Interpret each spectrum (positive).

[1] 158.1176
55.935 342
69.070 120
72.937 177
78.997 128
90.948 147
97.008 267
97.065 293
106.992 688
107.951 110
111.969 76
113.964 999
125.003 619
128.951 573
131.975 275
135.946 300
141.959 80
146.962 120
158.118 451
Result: The ion is C8H16NO2+. Some main peaks are unassigned, so the spectrum may be mixed. Eluted at 2.2 min.

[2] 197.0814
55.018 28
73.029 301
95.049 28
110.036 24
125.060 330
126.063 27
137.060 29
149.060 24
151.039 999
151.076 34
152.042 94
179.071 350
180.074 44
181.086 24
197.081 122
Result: [M+H]+ of C10H12O4; best candidate, uncertain: beta-Hydroxypropiovanillone, COc1cc(C(=O)CCO)ccc1O. Likely class: Organooxygen compounds. Confidence 0.57. Eluted at 2.2 min.
Peaks:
  m/z 197.081 C10H13O4+ (precursor)
  m/z 179.071 C10H11O3+ (loss of H2O)
  m/z 151.039 C8H7O3+ (loss of C2H6O)
  m/z 125.060 C7H9O2+ (loss of C3H4O2)
  m/z 73.029 C3H5O2+
Candidates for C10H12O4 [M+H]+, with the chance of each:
  beta-Hydroxypropiovanillone, COc1cc(C(=O)CCO)ccc1O (0.57)
  3-hydroxy-1-(3-hydroxy-4-methoxyphenyl)propan-1-one, COc1ccc(C(=O)CCO)cc1O (0.03)
  something else (0.40)

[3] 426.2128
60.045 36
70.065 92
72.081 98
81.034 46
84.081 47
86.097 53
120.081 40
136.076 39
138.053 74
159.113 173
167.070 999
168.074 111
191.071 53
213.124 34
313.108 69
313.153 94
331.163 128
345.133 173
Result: C21H32NO8+; most likely C21H28O8 as [M+NH4]+. No structure assigned. Confidence 0.87. Eluted at 2.2 min.
Peaks:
  m/z 345.133 C19H21O6+ (loss of C2H11NO2)
  m/z 331.163 C15H25NO7+•
  m/z 313.108 C18H17O5+
  m/z 191.071 C11H11O3+
  m/z 167.070 C9H11O3+
  m/z 81.034 C5H5O+

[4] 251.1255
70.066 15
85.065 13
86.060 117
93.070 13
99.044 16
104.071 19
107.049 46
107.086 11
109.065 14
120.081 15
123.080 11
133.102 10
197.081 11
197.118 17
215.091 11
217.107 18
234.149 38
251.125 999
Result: By mass alone: 123.080 C8H11O+, 120.081 C8H10N+, 109.065 C7H9O+, 107.086 C8H11+, 104.071 C4H10NO2+, 99.044 C5H7O2+, 93.070 C7H9+, 86.060 C4H8NO+, 85.065 C5H9O+, 70.066 C4H8N+. Formula: undetermined. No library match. Eluted at 2.2 min.

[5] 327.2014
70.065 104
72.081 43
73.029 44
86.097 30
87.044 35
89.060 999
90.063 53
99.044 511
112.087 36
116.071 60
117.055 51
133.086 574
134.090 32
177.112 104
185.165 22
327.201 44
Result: By mass alone: 133.086 C6H13O3+, 117.055 C5H9O3+, 116.071 C5H10NO2+, 99.044 C5H7O2+, 89.060 C4H9O2+, 70.065 C4H8N+. Commonly read as 133.086 (polyethylene glycol unit), 89.060 (polyethylene glycol unit), though other structures fit. Formula: undetermined. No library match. Eluted at 2.2 min.

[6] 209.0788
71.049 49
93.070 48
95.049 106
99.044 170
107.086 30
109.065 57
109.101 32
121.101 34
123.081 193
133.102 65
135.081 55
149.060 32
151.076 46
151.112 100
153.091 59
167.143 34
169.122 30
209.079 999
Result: By mass alone: 153.091 C9H13O2+, 123.081 C8H11O+, 109.101 C8H13+, 109.065 C7H9O+, 107.086 C8H11+, 99.044 C5H7O2+, 95.049 C6H7O+, 93.070 C7H9+, 71.049 C4H7O+. Formula: undetermined. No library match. Eluted at 2.2 min.

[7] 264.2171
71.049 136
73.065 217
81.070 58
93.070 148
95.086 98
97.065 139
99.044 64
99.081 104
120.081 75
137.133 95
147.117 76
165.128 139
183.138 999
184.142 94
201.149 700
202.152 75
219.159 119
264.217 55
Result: C13H30NO4+; most likely C13H26O4 as [M+NH4]+. No structure assigned. Confidence 0.75. Eluted at 2.3 min.
Peaks:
  m/z 264.217 C13H30NO4+ (precursor)
  m/z 219.159 C11H23O4+ (loss of C2H7N)
  m/z 201.149 C11H21O3+ (loss of C2H9NO)
  m/z 183.138 C11H19O2+ (loss of C2H11NO2)
  m/z 165.128 C11H17O+ (loss of C2H13NO3)
  m/z 147.117 C11H15+
  m/z 137.133 C10H17+
  m/z 99.081 C6H11O+
  m/z 99.044 C5H7O2+
  m/z 97.065 C6H9O+
  m/z 95.086 C7H11+
  m/z 93.070 C7H9+
  m/z 81.070 C6H9+
  m/z 73.065 C4H9O+
  m/z 71.049 C4H7O+

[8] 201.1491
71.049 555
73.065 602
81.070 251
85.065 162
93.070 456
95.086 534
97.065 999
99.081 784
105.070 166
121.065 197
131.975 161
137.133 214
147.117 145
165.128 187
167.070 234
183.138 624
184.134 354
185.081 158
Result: C11H21O3+; most likely C11H20O3 as [M+H]+. No structure assigned. Confidence 0.84. Eluted at 2.3 min.
Peaks:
  m/z 183.138 C11H19O2+ (loss of H2O)
  m/z 165.128 C11H17O+ (loss of 2 H2O)
  m/z 147.117 C11H15+ (loss of 3 H2O)
  m/z 137.133 C10H17+ (loss of CH2O2 + H2O)
  m/z 121.065 C8H9O+ (loss of C3H12O2)
  m/z 105.070 C8H9+ (loss of C3H12O3)
  m/z 99.081 C6H11O+
  m/z 97.065 C6H9O+
  m/z 95.086 C7H11+
  m/z 93.070 C7H9+
  m/z 85.065 C5H9O+
  m/z 81.070 C6H9+
  m/z 73.065 C4H9O+
  m/z 71.049 C4H7O+

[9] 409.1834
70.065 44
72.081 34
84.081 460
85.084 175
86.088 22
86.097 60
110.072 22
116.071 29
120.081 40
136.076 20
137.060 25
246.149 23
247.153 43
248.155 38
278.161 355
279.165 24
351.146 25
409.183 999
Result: By mass alone: 137.060 C8H9O2+, 120.081 C8H10N+, 116.071 C5H10NO2+, 86.097 C5H12N+, 84.081 C5H10N+, 72.081 C4H10N+, 70.065 C4H8N+. Commonly read as 84.081 (lysine or pipecolate immonium), though other structures fit. Formula: undetermined. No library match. Eluted at 2.3 min.

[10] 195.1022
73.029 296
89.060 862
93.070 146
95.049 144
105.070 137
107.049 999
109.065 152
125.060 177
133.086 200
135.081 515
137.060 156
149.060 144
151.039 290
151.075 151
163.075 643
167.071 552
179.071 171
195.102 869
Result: C11H15O3+; most likely C11H14O3 as [M+H]+. No structure assigned. Confidence 0.80. Eluted at 2.3 min.
Peaks:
  m/z 195.102 C11H15O3+ (precursor)
  m/z 179.071 C10H11O3+ (loss of CH4)
  m/z 167.071 C9H11O3+ (loss of C2H4)
  m/z 163.075 C10H11O2+ (loss of CH4O)
  m/z 151.075 C9H11O2+ (loss of C2H4O)
  m/z 151.039 C8H7O3+ (loss of C3H8)
  m/z 149.060 C9H9O2+ (loss of C2H6O)
  m/z 137.060 C8H9O2+ (loss of C3H6O)
  m/z 135.081 C9H11O+ (loss of C2H4O2)
  m/z 125.060 C7H9O2+ (loss of C4H6O)
  m/z 109.065 C7H9O+ (loss of C4H6O2)
  m/z 107.049 C7H7O+ (loss of C4H8O2)
  m/z 105.070 C8H9+ (loss of C3H6O3)
  m/z 95.049 C6H7O+
  m/z 93.070 C7H9+
  m/z 73.029 C3H5O2+

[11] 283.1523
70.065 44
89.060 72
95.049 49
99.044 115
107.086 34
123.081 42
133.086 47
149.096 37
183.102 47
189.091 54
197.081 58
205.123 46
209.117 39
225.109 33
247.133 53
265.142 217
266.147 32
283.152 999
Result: Losses from the precursor: H2O to 265.142. By mass alone: 149.096 C10H13O+, 133.086 C6H13O3+, 123.081 C8H11O+, 107.086 C8H11+, 99.044 C5H7O2+, 95.049 C6H7O+, 89.060 C4H9O2+, 70.065 C4H8N+. Commonly read as 133.086 (polyethylene glycol unit), 89.060 (polyethylene glycol unit), 70.065 (proline immonium), though other structures fit. Formula: undetermined. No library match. Eluted at 2.3 min.

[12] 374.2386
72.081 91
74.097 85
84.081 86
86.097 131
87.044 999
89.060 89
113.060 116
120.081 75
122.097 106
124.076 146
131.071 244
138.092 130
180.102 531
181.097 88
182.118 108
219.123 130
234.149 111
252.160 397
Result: Ion formula probably C15H36NO9+. This spectrum alone may not be enough to confirm it. Confidence 0.58. Eluted at 2.3 min.
Peaks:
  m/z 182.118 C10H16NO2+
  m/z 180.102 C10H14NO2+
  m/z 131.071 C6H11O3+
  m/z 113.060 C6H9O2+
  m/z 89.060 C4H9O2+
  m/z 87.044 C4H7O2+

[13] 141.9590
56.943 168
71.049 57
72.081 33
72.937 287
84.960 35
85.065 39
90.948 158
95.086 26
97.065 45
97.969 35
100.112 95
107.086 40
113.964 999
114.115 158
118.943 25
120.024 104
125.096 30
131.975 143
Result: Likely inorganic or metal-containing ion. Confidence 0.80. Eluted at 2.3 min.

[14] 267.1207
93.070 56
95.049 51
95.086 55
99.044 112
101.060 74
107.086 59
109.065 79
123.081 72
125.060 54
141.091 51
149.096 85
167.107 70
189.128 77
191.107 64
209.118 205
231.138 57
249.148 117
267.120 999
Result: By mass alone: 167.107 C10H15O2+, 141.091 C8H13O2+, 125.060 C7H9O2+, 123.081 C8H11O+, 109.065 C7H9O+, 107.086 C8H11+, 101.060 C5H9O2+, 99.044 C5H7O2+, 95.086 C7H11+, 95.049 C6H7O+, 93.070 C7H9+. Formula: undetermined. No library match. Eluted at 2.3 min.

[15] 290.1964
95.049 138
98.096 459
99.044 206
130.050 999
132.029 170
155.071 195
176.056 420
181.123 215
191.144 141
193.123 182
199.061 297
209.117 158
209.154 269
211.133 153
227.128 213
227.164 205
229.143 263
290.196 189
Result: Ion formula probably C14H28NO5+. A better scan would help confirm this. Confidence 0.78. Eluted at 2.3 min.
Peaks:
  m/z 290.196 C14H28NO5+ (precursor)
  m/z 229.143 C12H21O4+ (loss of C2H7NO)
  m/z 227.164 C13H23O3+ (loss of CH5NO2)
  m/z 227.128 C12H19O4+ (loss of C2H9NO)
  m/z 211.133 C12H19O3+ (loss of C2H9NO2)
  m/z 209.154 C13H21O2+ (loss of CH7NO3)
  m/z 209.117 C12H17O3+ (loss of C2H11NO2)
  m/z 193.123 C12H17O2+ (loss of C2H11NO3)
  m/z 191.144 C13H19O+ (loss of CH9NO4)
  m/z 181.123 C11H17O2+
  m/z 176.056 C6H10NO5+
  m/z 155.071 C8H11O3+
  m/z 132.029 C4H6NO4+
  m/z 130.050 C5H8NO3+
  m/z 99.044 C5H7O2+
  m/z 98.096 C6H12N+
  m/z 95.049 C6H7O+

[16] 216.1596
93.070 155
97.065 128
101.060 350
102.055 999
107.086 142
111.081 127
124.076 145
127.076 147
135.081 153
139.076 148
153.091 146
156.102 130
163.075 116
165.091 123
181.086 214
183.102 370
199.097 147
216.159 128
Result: C11H22NO3+; most likely C11H21NO3 as [M+H]+. No structure assigned. Confidence 0.74. Eluted at 2.4 min.
Peaks:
  m/z 216.159 C11H22NO3+ (precursor)
  m/z 156.102 C8H14NO2+ (loss of C3H8O)
  m/z 153.091 C9H13O2+ (loss of C2H9NO)
  m/z 139.076 C8H11O2+ (loss of C3H11NO)
  m/z 135.081 C9H11O+ (loss of C2H11NO2)
  m/z 127.076 C7H11O2+ (loss of C4H11NO)
  m/z 111.081 C7H11O+
  m/z 107.086 C8H11+
  m/z 102.055 C4H8NO2+
  m/z 101.060 C5H9O2+
  m/z 97.065 C6H9O+
  m/z 93.070 C7H9+

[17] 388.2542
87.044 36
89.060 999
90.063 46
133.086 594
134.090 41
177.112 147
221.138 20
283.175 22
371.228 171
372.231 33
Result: [M+NH4]+ of C16H34O9, probably Octaethylene glycol, OCCOCCOCCOCCOCCOCCOCCOCCO. Likely class: Organooxygen compounds. Confidence 0.75. Eluted at 2.4 min.
Peaks:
  m/z 371.228 C16H35O9+ (loss of NH3)
  m/z 177.112 C8H17O4+ (piece *CCOCCOCCOCCO)
  m/z 133.086 C6H13O3+ (piece *CCOCCOCCO)
  m/z 89.060 C4H9O2+ (piece *CCOCCO)
Candidates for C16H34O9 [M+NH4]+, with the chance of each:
  Octaethylene glycol, OCCOCCOCCOCCOCCOCCOCCOCCO (0.75)
  something else (0.25)

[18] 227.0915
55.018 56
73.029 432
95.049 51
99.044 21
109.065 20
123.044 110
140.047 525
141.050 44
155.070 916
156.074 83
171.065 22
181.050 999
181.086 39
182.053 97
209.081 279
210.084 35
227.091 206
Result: [M+H]+ of C11H14O5, probably COc1cc(C(=O)CCO)cc(OC)c1O. Likely class: Organooxygen compounds. Confidence 0.73. Eluted at 2.4 min.
Peaks:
  m/z 227.091 C11H15O5+ (precursor)
  m/z 209.081 C11H13O4+ (loss of H2O)
  m/z 181.050 C9H9O4+ (loss of C2H6O)
  m/z 155.070 C8H11O3+ (piece *c1cc(OC)c(O)c(OC)c1)
  m/z 140.047 C7H8O3+•
  m/z 123.044 C7H7O2+
  m/z 95.049 C6H7O+
  m/z 73.029 C3H5O2+
  m/z 55.018 C3H3O+
Candidates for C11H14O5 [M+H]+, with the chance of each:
  COc1cc(C(=O)CCO)cc(OC)c1O (0.73)
  something else (0.27)

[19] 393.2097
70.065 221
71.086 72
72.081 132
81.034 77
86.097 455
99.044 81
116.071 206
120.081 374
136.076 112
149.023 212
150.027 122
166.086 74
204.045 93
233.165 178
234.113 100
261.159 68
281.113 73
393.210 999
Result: By mass alone: 136.076 C8H10NO+, 120.081 C8H10N+, 116.071 C5H10NO2+, 99.044 C5H7O2+, 86.097 C5H12N+, 81.034 C5H5O+, 72.081 C4H10N+, 71.086 C5H11+, 70.065 C4H8N+. Commonly read as 136.076 (tyrosine immonium), 120.081 (phenylalanine immonium), 86.097 (leucine or isoleucine immonium), though other structures fit. Formula: undetermined. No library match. Eluted at 2.4 min.

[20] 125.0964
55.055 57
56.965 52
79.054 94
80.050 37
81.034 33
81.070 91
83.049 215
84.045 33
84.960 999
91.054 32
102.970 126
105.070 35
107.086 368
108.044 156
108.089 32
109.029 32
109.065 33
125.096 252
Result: C8H13O+; most likely C8H12O as [M+H]+. No structure assigned. Some main peaks are unassigned, so the spectrum may be mixed. Eluted at 2.4 min.

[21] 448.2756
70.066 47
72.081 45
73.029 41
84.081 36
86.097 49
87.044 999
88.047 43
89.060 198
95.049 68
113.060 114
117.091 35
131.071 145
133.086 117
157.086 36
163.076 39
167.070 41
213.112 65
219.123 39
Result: Ion formula probably C18H42NO11+. Confidence 0.66. Eluted at 2.4 min.
Peaks:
  m/z 213.112 C11H17O4+
  m/z 167.070 C9H11O3+
  m/z 133.086 C6H13O3+
  m/z 131.071 C6H11O3+
  m/z 113.060 C6H9O2+
  m/z 95.049 C6H7O+
  m/z 89.060 C4H9O2+
  m/z 87.044 C4H7O2+
  m/z 73.029 C3H5O2+

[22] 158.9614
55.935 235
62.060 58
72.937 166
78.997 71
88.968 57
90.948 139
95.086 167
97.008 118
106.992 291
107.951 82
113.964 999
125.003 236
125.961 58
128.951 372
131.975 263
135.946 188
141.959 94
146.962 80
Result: Likely inorganic or metal-containing ion. Confidence 0.80. Eluted at 2.4 min.

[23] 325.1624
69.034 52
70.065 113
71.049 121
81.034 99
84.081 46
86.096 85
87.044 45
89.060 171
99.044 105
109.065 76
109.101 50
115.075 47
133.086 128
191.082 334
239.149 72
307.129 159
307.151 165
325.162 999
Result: Losses from the precursor: H2O to 307.151. By mass alone: 133.086 C6H13O3+, 115.075 C6H11O2+, 109.101 C8H13+, 109.065 C7H9O+, 99.044 C5H7O2+, 89.060 C4H9O2+, 87.044 C4H7O2+, 86.096 C5H12N+, 84.081 C5H10N+, 81.034 C5H5O+, 71.049 C4H7O+, 70.065 C4H8N+, 69.034 C4H5O+. Commonly read as 133.086 (polyethylene glycol unit), 89.060 (polyethylene glycol unit), 86.096 (leucine or isoleucine immonium), though other structures fit. Formula: undetermined. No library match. Eluted at 2.4 min.

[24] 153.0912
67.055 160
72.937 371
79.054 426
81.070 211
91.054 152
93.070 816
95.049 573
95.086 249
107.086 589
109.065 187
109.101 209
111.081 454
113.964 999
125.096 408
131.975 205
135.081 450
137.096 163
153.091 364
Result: The ion is C9H13O2+. Confidence 0.99. Eluted at 2.4 min.
Peaks:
  m/z 153.091 C9H13O2+ (precursor)
  m/z 135.081 C9H11O+ (loss of H2O)
  m/z 125.096 C8H13O+ (loss of CO)
  m/z 111.081 C7H11O+ (loss of C2H2O)
  m/z 109.101 C8H13+ (loss of CO2)
  m/z 109.065 C7H9O+ (loss of C2H4O)
  m/z 107.086 C8H11+ (loss of CH2O2)
  m/z 95.086 C7H11+ (loss of C2H2O2)
  m/z 95.049 C6H7O+ (loss of C3H6O)
  m/z 93.070 C7H9+ (loss of C2H4O2)
  m/z 91.054 C7H7+ (loss of C2H6O2)
  m/z 81.070 C6H9+ (loss of C3H4O2)
  m/z 79.054 C6H7+ (loss of C3H6O2)
  m/z 67.055 C5H7+ (loss of C4H6O2)

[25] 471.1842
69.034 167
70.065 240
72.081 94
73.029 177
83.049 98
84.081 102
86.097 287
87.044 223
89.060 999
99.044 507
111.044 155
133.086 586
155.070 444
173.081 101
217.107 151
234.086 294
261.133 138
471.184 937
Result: By mass alone: 155.070 C8H11O3+, 133.086 C6H13O3+, 111.044 C6H7O2+, 99.044 C5H7O2+, 89.060 C4H9O2+, 87.044 C4H7O2+, 86.097 C5H12N+, 84.081 C5H10N+, 83.049 C5H7O+, 73.029 C3H5O2+, 72.081 C4H10N+, 70.065 C4H8N+, 69.034 C4H5O+. Commonly read as 133.086 (polyethylene glycol unit), 89.060 (polyethylene glycol unit), 86.097 (leucine or isoleucine immonium), though other structures fit. Formula: undetermined. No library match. Eluted at 2.4 min.

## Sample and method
Organism: Homo sapiens
Instrument: Q Exactive
Study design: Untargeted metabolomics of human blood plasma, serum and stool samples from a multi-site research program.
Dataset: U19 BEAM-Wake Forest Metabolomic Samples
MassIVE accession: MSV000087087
